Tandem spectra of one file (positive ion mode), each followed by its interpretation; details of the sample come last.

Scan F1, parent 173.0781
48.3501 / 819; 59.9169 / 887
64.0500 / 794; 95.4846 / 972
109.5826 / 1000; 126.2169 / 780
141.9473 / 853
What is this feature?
The ion is C6H14NaO4+. Another ion of the same compound would help confirm this. Some main peaks are unassigned, so the spectrum may be mixed. RT 1.1 min. Energy setting: 50.

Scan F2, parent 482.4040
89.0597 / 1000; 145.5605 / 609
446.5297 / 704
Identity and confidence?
The ion is C25H56NO7+. This scan alone may not settle the call. Some main peaks are unassigned, so the spectrum may be mixed. RT 1.1 min. Energy setting: 50.

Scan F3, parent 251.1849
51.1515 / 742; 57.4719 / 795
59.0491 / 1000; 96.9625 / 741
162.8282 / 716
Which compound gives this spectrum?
Ion formula probably C12H27O5+. Some main peaks are unassigned, so the spectrum may be mixed. RT 1.1 min. Energy setting: 50.

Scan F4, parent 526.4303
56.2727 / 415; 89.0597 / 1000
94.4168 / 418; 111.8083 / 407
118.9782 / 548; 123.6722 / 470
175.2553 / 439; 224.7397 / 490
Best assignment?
The ion is C27H60NO8+. This scan alone may not settle the call. Some main peaks are unassigned, so the spectrum may be mixed. RT 1.1 min. Energy setting: 50.

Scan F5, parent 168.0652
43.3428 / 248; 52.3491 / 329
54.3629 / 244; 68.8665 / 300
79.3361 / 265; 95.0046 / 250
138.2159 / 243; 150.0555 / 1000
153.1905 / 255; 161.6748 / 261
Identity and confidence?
Ion C8H10NO3+, likely [M+H]+ of C8H9NO3; structure open. Some main peaks are unassigned, so the spectrum may be mixed. The spectrum may be mixed. RT 1.1 min. Energy setting: 50.

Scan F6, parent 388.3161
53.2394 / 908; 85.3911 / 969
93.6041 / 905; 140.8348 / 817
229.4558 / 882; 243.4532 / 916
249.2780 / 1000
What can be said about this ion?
Ion formula probably C20H42N3O4+. Another ion of the same compound would help confirm this. Some main peaks are unassigned, so the spectrum may be mixed. RT 1.1 min. Energy setting: 50.

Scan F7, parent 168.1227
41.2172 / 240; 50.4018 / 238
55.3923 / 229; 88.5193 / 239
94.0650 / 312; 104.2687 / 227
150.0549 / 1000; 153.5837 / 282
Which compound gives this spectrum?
Ion formula probably C6H18NO4+. This scan alone may not settle the call. Some main peaks are unassigned, so the spectrum may be mixed. The spectrum may be mixed. RT 1.1 min. Energy setting: 50.

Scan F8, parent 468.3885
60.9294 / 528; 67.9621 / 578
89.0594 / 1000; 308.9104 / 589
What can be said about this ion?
Ion formula probably C24H54NO7+. This scan alone may not settle the call. Some main peaks are unassigned, so the spectrum may be mixed. RT 1.1 min. Energy setting: 50.

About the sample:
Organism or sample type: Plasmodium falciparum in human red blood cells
Mass spectrometer: Thermo Orbitrap Exploris 240
Time: 8 h
Treatment: vehicle (DMSO)
Material: red blood cells
Strain: PfD7-GFP
Health: infected
This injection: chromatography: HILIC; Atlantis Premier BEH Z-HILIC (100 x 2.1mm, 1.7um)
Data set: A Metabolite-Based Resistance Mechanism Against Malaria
